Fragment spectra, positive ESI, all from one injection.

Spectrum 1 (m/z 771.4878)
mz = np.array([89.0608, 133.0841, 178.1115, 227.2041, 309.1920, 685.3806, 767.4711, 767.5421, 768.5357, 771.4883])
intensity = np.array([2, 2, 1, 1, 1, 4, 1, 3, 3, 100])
Ion formula probably C39H72NaO13+. This scan alone may not settle the call. Eluted at 380 s.

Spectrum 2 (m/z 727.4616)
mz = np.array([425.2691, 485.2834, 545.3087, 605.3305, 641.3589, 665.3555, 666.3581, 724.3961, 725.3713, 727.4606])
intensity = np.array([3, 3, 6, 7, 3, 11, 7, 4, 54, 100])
Composition C37H68NaO12+; not identified further. This ion alone may not settle the call. Eluted at 381 s.

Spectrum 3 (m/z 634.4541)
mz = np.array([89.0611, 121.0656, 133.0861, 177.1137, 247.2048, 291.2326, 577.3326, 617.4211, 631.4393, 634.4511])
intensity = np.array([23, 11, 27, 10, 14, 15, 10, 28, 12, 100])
Composition C33H64NO10+; not identified further. Eluted at 381 s.

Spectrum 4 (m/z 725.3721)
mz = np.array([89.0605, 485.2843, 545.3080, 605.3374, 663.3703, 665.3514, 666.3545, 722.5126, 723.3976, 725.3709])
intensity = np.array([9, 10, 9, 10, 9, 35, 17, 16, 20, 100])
Ion formula probably C35H58NaO14+. This scan alone may not settle the call. Eluted at 382 s.
Peak formulas, by exact mass: 89.0605 C4H9O2+ | 485.2843 C27H42NaO6+ | 545.3080 C29H46NaO8+ | 663.3703 C34H56NaO11+ | 725.3709 precursor

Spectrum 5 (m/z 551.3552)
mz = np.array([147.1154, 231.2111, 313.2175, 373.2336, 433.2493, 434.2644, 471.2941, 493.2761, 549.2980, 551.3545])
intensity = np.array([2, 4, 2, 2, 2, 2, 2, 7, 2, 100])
Ion formula probably C29H52NaO8+. This ion alone may not settle the call. Eluted at 384 s.
Peak formulas, by exact mass: 231.2111 C17H27+ | 373.2336 C21H34NaO4+ | 434.2644 C23H39NaO6+• | 493.2761 C25H42NaO8+ | 551.3545 precursor

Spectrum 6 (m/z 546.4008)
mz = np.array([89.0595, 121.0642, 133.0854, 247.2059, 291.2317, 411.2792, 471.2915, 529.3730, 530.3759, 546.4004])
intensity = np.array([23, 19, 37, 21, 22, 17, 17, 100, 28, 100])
[M+NH4]+ of C29H52O8; a weak lead is CCCCCCCCCc1ccc(OCCOCCOCCOCCOCCOCCOCCO)cc1 or something close to it. Eluted at 384 s.
Peak formulas, by exact mass: 121.0642 C8H9O+ | 247.2059 C17H27O+ | 291.2317 C19H31O2+ | 529.3730 C29H53O8+ | 546.4004 precursor
Structure candidates for C29H52O8 [M+NH4]+, most likely first: CCCCCCC(C)(C)c1ccc(OCCOCCOCCOCCOCCOCCOCCO)cc1 (21%) | CCCCCCCCCc1ccc(OCCOCCOCCOCCOCCOCCOCCO)cc1 (12%) | not listed (67%)

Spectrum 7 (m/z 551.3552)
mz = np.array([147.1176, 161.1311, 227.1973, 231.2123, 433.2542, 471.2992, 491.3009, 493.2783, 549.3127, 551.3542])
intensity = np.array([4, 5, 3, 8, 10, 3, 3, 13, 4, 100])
Ion formula probably C31H51O8+. This scan alone may not settle the call. Eluted at 385 s.

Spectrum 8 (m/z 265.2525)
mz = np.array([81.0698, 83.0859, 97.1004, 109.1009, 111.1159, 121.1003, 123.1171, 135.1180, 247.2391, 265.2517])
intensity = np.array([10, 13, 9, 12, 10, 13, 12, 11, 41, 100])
Composition C18H33O+; not identified further. Class: Fatty Acyls. Eluted at 386 s.
Peak formulas, by exact mass: 81.0698 C6H9+ | 83.0859 C6H11+ | 97.1004 C7H13+ | 109.1009 C8H13+ | 111.1159 C8H15+ | 121.1003 C9H13+ | 123.1171 C9H15+ | 265.2517 precursor

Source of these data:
Source: Homo sapiens
MS platform: maXis
Preparation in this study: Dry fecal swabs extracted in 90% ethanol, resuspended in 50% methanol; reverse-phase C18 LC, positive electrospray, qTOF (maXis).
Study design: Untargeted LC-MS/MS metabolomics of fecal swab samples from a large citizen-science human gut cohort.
Clinical group: healthy
Material: feces
Extract: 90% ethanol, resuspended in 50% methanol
Study: AmericanGut3K dataset
Tags: Fecal
